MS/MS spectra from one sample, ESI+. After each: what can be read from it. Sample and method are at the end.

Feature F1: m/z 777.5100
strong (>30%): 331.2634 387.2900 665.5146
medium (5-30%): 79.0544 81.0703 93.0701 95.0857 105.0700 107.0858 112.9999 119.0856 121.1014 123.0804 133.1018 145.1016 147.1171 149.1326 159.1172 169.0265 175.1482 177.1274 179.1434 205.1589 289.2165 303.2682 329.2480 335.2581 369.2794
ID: Fragments with one fitting formula: 159.1172 C12H15+, 149.1326 C11H17+, 147.1171 C11H15+, 145.1016 C11H13+, 133.1018 C10H13+, 123.0804 C8H11O+, 121.1014 C9H13+, 119.0856 C9H11+, 107.0858 C8H11+, 105.0700 C8H9+, 95.0857 C7H11+, 93.0701 C7H9+, 81.0703 C6H9+, 79.0544 C6H7+. Retention time: 342 s.

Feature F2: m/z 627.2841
strong (>30%): 308.1490 [C16H22NO5+]
medium (5-30%): 216.1388 [C14H18NO+] 234.1484 [C14H20NO2+] 244.1337 [C15H18NO2+] 262.1447 [C15H20NO3+] 280.1544 [C15H22NO4+] 290.1389 [C16H20NO4+] 326.1604 [C16H24NO6+] 585.2745
weak (<5%): 137.8568 165.8444 190.1587 241.7542 555.2547
ID: Best ion formula, uncertain: C35H39N4O7+. This scan alone may not settle the call. Estimated probability 0.57. Retention time: 342 s.
Ranked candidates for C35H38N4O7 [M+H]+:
  CCC1c2cc3[nH]c4c(c3C)C(=O)C(O)(C(=O)OC)c4c3nc(cc4[nH]c(cc(n2)C1C)c(C(C)=O)c4C)C(C)C3CCC(=O)O 0.20
  other 0.80

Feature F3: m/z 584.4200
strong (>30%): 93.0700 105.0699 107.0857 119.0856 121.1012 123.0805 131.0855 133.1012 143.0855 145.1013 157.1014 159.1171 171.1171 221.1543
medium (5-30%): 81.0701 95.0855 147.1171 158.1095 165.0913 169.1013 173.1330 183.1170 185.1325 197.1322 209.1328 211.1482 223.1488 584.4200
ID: Fragments with one fitting formula: 173.1330 C13H17+, 171.1171 C13H15+, 169.1013 C13H13+, 159.1171 C12H15+, 157.1014 C12H13+, 147.1171 C11H15+, 145.1013 C11H13+, 143.0855 C11H11+, 133.1012 C10H13+, 131.0855 C10H11+, 123.0805 C8H11O+, 121.1012 C9H13+, 119.0856 C9H11+, 107.0857 C8H11+, 105.0699 C8H9+, 95.0855 C7H11+, 93.0700 C7H9+, 81.0701 C6H9+. Retention time: 348 s.

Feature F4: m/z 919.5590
strong (>30%): 581.2405 [C33H33N4O6+] 599.2513 [C33H35N4O7+] 859.5387 [C53H71N4O6+ (C2H4O2 lost)]
medium (5-30%): 511.2308 515.2667 [C30H35N4O4+] 539.2274 [C31H31N4O5+] 543.2617 [C31H35N4O5+] 571.2552 [C32H35N4O6+] 641.2619 [C35H37N4O8+] 877.5508 [C53H73N4O7+ (C2H2O lost)]
weak (<5%): 253.1693 450.2043 505.2188 525.2128 549.2180 567.2259 570.2456 598.2357 710.6961 849.5446
ID: Best ion formula, uncertain: C55H75N4O8+. Estimated probability 0.63. Retention time: 348 s.

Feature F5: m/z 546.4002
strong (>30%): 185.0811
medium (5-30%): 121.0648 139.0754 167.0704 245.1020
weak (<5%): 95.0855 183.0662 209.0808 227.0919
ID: Ranked ion formulas (unconfirmed): C29H56NO8+ 0.83. If C29H56NO8+: peaks explained: 245.1020 C11H17O6+, 185.0811 C9H13O4+, 167.0704 C9H11O3+, 139.0754 C8H11O2+, 121.0648 C8H9O+, 95.0855 C7H11+. Retention time: 349 s.

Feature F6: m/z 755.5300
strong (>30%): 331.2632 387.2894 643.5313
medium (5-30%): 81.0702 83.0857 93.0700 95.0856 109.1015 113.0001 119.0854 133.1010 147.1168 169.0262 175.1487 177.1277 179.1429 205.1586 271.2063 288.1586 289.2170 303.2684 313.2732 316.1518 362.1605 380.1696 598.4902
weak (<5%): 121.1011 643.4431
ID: Fragments with one fitting formula: 147.1168 C11H15+, 133.1010 C10H13+, 119.0854 C9H11+, 109.1015 C8H13+, 95.0856 C7H11+, 93.0700 C7H9+, 83.0857 C6H11+, 81.0702 C6H9+. Retention time: 350 s.

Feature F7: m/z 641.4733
strong (>30%): 280.1542 [C15H22NO4+] 298.1647 [C15H24NO5+]
medium (5-30%): 188.1439 [C13H18N+] 189.1275 [C13H17O+] 190.1588 [C13H20N+] 207.1381 [C13H19O2+] 216.1384 [C14H18NO+] 234.1490 [C14H20NO2+] 235.1328 [C14H19O3+] 244.1332 [C15H18NO2+] 253.1436 [C14H21O4+] 262.1438 [C15H20NO3+] 340.1765 [C17H26NO6+] 410.2887 [C23H40NO5+]
weak (<5%): 171.1163 217.1225 [C14H17O2+]
ID: Best ion formula, uncertain: C35H65N2O8+. Estimated probability 0.67. Retention time: 351 s.

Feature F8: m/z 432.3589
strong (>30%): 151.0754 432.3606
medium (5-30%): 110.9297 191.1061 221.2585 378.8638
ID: Ranked ion formulas (unconfirmed): C26H46N3O2+ 0.48. Retention time: 351 s.

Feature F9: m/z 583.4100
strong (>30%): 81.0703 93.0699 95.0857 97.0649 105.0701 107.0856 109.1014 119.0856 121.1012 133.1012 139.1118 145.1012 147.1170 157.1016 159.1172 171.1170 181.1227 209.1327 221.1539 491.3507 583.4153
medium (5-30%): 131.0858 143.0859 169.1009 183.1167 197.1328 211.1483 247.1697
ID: Fragments with one fitting formula: 171.1170 C13H15+, 169.1009 C13H13+, 159.1172 C12H15+, 157.1016 C12H13+, 147.1170 C11H15+, 145.1012 C11H13+, 143.0859 C11H11+, 139.1118 C9H15O+, 133.1012 C10H13+, 131.0858 C10H11+, 121.1012 C9H13+, 119.0856 C9H11+, 109.1014 C8H13+, 107.0856 C8H11+, 105.0701 C8H9+, 97.0649 C6H9O+, 95.0857 C7H11+, 93.0699 C7H9+, 81.0703 C6H9+. Retention time: 352 s.

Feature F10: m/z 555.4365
strong (>30%): 236.1284 [C13H18NO3+] 254.1389 [C13H20NO4+]
medium (5-30%): 107.0493 [C7H7O+] 162.1276 [C11H16N+] 163.1120 [C11H15O+] 181.1223 [C11H17O2+] 190.1227 [C12H16NO+] 208.1335 [C12H18NO2+] 209.1170 [C12H17O3+] 218.1172 [C13H16NO2+] 366.2649 [C21H36NO4+ (C10H23NO2 lost)]
weak (<5%): 124.1123 180.1386 191.1061
ID: Best ion formula, uncertain: C31H59N2O6+. Estimated probability 0.57. Retention time: 352 s.

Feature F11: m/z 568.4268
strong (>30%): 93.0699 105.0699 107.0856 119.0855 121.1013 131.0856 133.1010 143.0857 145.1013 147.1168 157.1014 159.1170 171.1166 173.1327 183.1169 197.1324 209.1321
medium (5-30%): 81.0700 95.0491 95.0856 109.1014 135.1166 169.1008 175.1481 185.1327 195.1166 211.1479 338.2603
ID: Fragments with one fitting formula: 173.1327 C13H17+, 171.1166 C13H15+, 169.1008 C13H13+, 159.1170 C12H15+, 157.1014 C12H13+, 147.1168 C11H15+, 145.1013 C11H13+, 143.0857 C11H11+, 135.1166 C10H15+, 133.1010 C10H13+, 131.0856 C10H11+, 121.1013 C9H13+, 119.0855 C9H11+, 109.1014 C8H13+, 107.0856 C8H11+, 105.0699 C8H9+, 95.0856 C7H11+, 95.0491 C6H7O+, 93.0699 C7H9+, 81.0700 C6H9+. Ranked ion formulas (unconfirmed): C38H54N3O+ 0.29. Retention time: 356 s.

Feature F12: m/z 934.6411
strong (>30%): 163.1118 [C11H15O+] 219.1745 [C15H23O+ from *Cc1cc(C(C)(C)C)c(O)c(C(C)(C)C)c1] 415.1751 [C23H27O7+] 471.2378 [C27H35O7+] 527.3003 [C31H43O7+]
medium (5-30%): 83.0493 [C5H7O+] 107.0491 [C7H7O+ hydroxybenzyl] 149.0598 [C9H9O2+] 205.1224 [C13H17O2+] 267.1225 [C14H19O5+] 563.2280 581.2382 [C32H37O10+] 583.3631 [C35H51O7+] 619.2905 637.3010 [C36H45O10+] 639.4255 [C39H59O7+] 675.3531 693.3627 [C40H53O10+] 731.4154
weak (<5%): 159.0804 [C11H11O+] 203.1433 259.1695 309.1336 [C16H21O6+] 323.1853 365.1957
ID: [M+NH4]+ of C56H84O10, probably CC(C)(C)c1cc(CCC(=O)OCC(CO)(COC(=O)CCc2cc(C(C)(C)C)c(O)c(C(C)(C)C)c2)COC(=O)CCc2cc(C(C)(C)C)c(O)c(C(C)(C)C)c2)cc(C(C)(C)C)c1O. Estimated probability 0.75. Retention time: 356 s.
Ranked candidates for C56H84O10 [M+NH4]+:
  CC(C)(C)c1cc(CCC(=O)OCC(CO)(COC(=O)CCc2cc(C(C)(C)C)c(O)c(C(C)(C)C)c2)COC(=O)CCc2cc(C(C)(C)C)c(O)c(C(C)(C)C)c2)cc(C(C)(C)C)c1O 0.75
  other 0.25

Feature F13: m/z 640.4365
strong (>30%): 81.0700 [C6H9+] 93.0698 [C7H9+] 105.0699 [C8H9+] 107.0855 [C8H11+] 119.0856 [C9H11+] 121.1011 [C9H13+] 131.0855 [C10H11+] 133.1011 [C10H13+] 143.0855 [C11H11+] 145.1012 [C11H13+] 147.1168 [C11H15+] 157.1012 [C12H13+] 159.1170 [C12H15+] 171.1168 [C13H15+] 173.1324 [C13H17+] 175.1481 [C13H19+] 183.1168 [C14H15+] 185.1325 [C14H17+] 197.1324 [C15H17+]
medium (5-30%): 95.0855 [C7H11+] 109.1012 [C8H13+] 123.0803 [C8H11O+] 135.1167 [C10H15+] 169.1012 [C13H13+] 209.1323 [C16H17+] 211.1480 [C16H19+] 338.2603 [C24H34O+•] 568.4304 [C40H56O2+•]
ID: Best ion formula, uncertain: C42H58NO4+. Estimated probability 0.72. Retention time: 358 s.

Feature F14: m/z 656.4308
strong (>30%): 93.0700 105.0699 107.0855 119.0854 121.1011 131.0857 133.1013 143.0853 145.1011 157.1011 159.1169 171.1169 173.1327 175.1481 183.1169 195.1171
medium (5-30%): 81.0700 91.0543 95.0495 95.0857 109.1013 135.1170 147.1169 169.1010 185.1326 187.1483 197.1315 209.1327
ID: Fragments with one fitting formula: 173.1327 C13H17+, 171.1169 C13H15+, 169.1010 C13H13+, 159.1169 C12H15+, 157.1011 C12H13+, 147.1169 C11H15+, 145.1011 C11H13+, 143.0853 C11H11+, 135.1170 C10H15+, 133.1013 C10H13+, 131.0857 C10H11+, 121.1011 C9H13+, 119.0854 C9H11+, 109.1013 C8H13+, 107.0855 C8H11+, 105.0699 C8H9+, 95.0857 C7H11+, 95.0495 C6H7O+, 93.0700 C7H9+, 91.0543 C7H7+, 81.0700 C6H9+. Possible markers: 91.0543 (benzyl or tropylium). Ranked ion formulas (unconfirmed): C42H58NO5+ 0.49. Retention time: 358 s.

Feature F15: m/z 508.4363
strong (>30%): 127.0755 [C7H11O2+] 139.0754 [C8H11O2+] 445.3671 [C29H49O3+ (C2H9NO lost)] 463.3780 [C29H51O4+ (C2H7N lost)]
medium (5-30%): 85.1013 [C6H13+] 95.0858 [C7H11+] 109.0653 [C7H9O+] 177.0910 [C11H13O2+] 301.2889 [C22H37+] 347.3307 [C24H43O+ (C7H15NO3 lost)] 417.3745 [C28H49O2+ (C3H9NO2 lost)]
weak (<5%): 81.0700 85.1064 97.1016 105.0702 111.1170 123.0808 151.0746 158.1647 167.0695 175.1487 214.7901 275.9138 290.6980 373.3091 455.0702
ID: Best ion formula, uncertain: C31H58NO4+. Estimated probability 0.83. Retention time: 362 s.

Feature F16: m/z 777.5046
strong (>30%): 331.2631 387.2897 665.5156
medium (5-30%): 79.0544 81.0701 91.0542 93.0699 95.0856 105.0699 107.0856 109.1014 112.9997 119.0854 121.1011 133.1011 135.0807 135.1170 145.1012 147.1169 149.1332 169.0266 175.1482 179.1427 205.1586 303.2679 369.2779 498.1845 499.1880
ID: Fragments with one fitting formula: 149.1332 C11H17+, 147.1169 C11H15+, 145.1012 C11H13+, 135.1170 C10H15+, 135.0807 C9H11O+, 133.1011 C10H13+, 121.1011 C9H13+, 119.0854 C9H11+, 109.1014 C8H13+, 107.0856 C8H11+, 105.0699 C8H9+, 95.0856 C7H11+, 93.0699 C7H9+, 91.0542 C7H7+, 81.0701 C6H9+, 79.0544 C6H7+. Retention time: 369 s.

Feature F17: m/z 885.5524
strong (>30%): 547.2339 [C33H31N4O4+] 607.2552 [C35H35N4O6+]
medium (5-30%): 475.2118 519.2407 579.2601 [C34H35N4O5+] 606.2468 [C35H34N4O6+•] 885.5511 [C55H73N4O6+ (precursor)]
weak (<5%): 447.2189 473.1929 474.2048 533.2180 546.2244 857.5582 [C54H73N4O5+ (CO lost)]
ID: [M+H]+ of C55H72N4O6; a weak lead is Pheophytin-b, C=Cc1c(C)c2cc3nc(c4c5[nH]c(cc6nc(cc1[nH]2)C(C=O)=C6CC)c(C)c5C(=O)C4C(=O)OC)C(CCC(=O)OCC=C(C)CCCC(C)CCCC(C)CCCC(C)C)C3C or something close to it. Likely class: Tetrapyrroles and derivatives. Estimated probability 0.66. Retention time: 369 s.
Ranked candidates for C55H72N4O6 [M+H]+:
  Pheophytin-b, C=Cc1c(C)c2cc3nc(c4c5[nH]c(cc6nc(cc1[nH]2)C(C=O)=C6CC)c(C)c5C(=O)C4C(=O)OC)C(CCC(=O)OCC=C(C)CCCC(C)CCCC(C)CCCC(C)C)C3C 0.66
  other 0.34

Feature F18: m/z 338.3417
strong (>30%): 81.0700 [C6H9+] 83.0856 [C6H11+] 95.0855 [C7H11+] 97.1012 [C7H13+] 109.1012 [C8H13+] 111.1169 [C8H15+] 135.1168 [C10H15+] 303.3034 [C22H39+ (H2O + NH3 lost)] 321.3142 [C22H41O+ (NH3 lost)] 338.3417 [C22H44NO+ (precursor)]
medium (5-30%): 79.0546 [C6H7+] 85.1012 [C6H13+] 93.0702 [C7H9+] 97.0649 [C6H9O+] 100.0757 [C5H10NO+] 107.0854 [C8H11+] 111.0806 [C7H11O+] 114.0913 [C6H12NO+] 121.1012 [C9H13+] 123.1167 [C9H15+] 125.0961 [C8H13O+] 125.1323 [C9H17+] 128.1071 [C7H14NO+] 137.1326 [C10H17+] 139.1116 [C9H15O+ (C13H29N lost)] 142.1226 [C8H16NO+ (C14H28 lost)] 149.1328 [C11H17+ (C11H27NO lost)] 163.1482 [C12H19+ (C10H25NO lost)]
ID: Likely formula C22H43NO ([M+H]+, ion C22H44NO+). Likely class: Fatty Acyls. Estimated probability 0.98. Retention time: 371 s.

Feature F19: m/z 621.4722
strong (>30%): 137.0597 [C8H9O2+] 277.1795 [C17H25O3+] 295.1903 [C17H27O4+] 621.4709 [C37H65O7+ (precursor)]
medium (5-30%): 81.0701 [C6H9+] 95.0854 [C7H11+] 111.0443 [C6H7O2+] 175.1122 [C12H15O+] 203.1802 [C15H23+] 231.1747 [C16H23O+] 249.1850 [C16H25O2+]
weak (<5%): 93.0697 [C7H9+] 125.0603 [C7H9O2+] 147.1178 [C11H15+] 161.0960 [C11H13O+] 463.9944 489.7133
ID: Best ion formula, uncertain: C37H65O7+. Estimated probability 0.64. Retention time: 373 s.

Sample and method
Source: Cucumis melo (melon)
MS platform: Q Exactive
Treatment: Pseudomonas chlororaphis 1606 alone
Material: leaves
Time: 5 days
Study: bacterized leaves
Tags: Leaves changes after bacterization
